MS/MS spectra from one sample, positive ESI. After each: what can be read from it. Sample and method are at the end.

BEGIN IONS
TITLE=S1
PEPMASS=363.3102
363.3084 100 precursor
361.2787 15
329.2714 10
328.2747 9
327.2674 15
257.2456 17 C16H33O2+
195.1225 55 C8H19O5+
177.1119 25
169.1960 9 C12H25+
168.0722 8
133.0866 22
109.1062 8
90.0632 9
89.0599 19
END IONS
[M+H]+ of C20H42O5; probably 3,6,9,12-Tetraoxatetracosan-1-ol, CCCCCCCCCCCCOCCOCCOCCOCCO or a near isomer. Class: Organooxygen compounds. Retention 2.9 min.
Structure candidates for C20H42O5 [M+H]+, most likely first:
3,6,9,12-Tetraoxatetracosan-1-ol, CCCCCCCCCCCCOCCOCCOCCOCCO: 0.43
2-[2-[2-[2-(4-methylundecoxy)ethoxy]ethoxy]ethoxy]ethanol, CCCCCCCC(C)CCCOCCOCCOCCOCCO: 0.04
2-[2-[2-(2-dodecan-2-yloxyethoxy)ethoxy]ethoxy]ethanol, CCCCCCCCCCC(C)OCCOCCOCCOCCO: 0.03
2-[2-[2-[2-(3-methylundecoxy)ethoxy]ethoxy]ethoxy]ethanol, CCCCCCCCC(C)CCOCCOCCOCCOCCO: 0.03
2-[2-[2-[2-(7-methylundecoxy)ethoxy]ethoxy]ethoxy]ethanol, CCCCC(C)CCCCCCOCCOCCOCCOCCO: 0.03
not listed: 0.44

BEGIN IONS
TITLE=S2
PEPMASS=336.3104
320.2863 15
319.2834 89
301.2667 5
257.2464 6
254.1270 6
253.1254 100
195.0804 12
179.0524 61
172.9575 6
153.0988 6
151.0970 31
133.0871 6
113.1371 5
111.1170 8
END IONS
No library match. Formula: undetermined. Mass differences fit NH3 to 319.2834. Low-mass fragments fit 111.1170 C8H15+. Retention 2.9 min.

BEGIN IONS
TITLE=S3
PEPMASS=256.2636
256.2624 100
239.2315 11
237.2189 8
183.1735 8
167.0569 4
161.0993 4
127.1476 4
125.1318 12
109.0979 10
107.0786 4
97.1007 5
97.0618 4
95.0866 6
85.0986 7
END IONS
Ion formula probably C16H34NO+. Retention 2.9 min.

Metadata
Mass spectrometer: maXis
Sample: run type: blank
Study: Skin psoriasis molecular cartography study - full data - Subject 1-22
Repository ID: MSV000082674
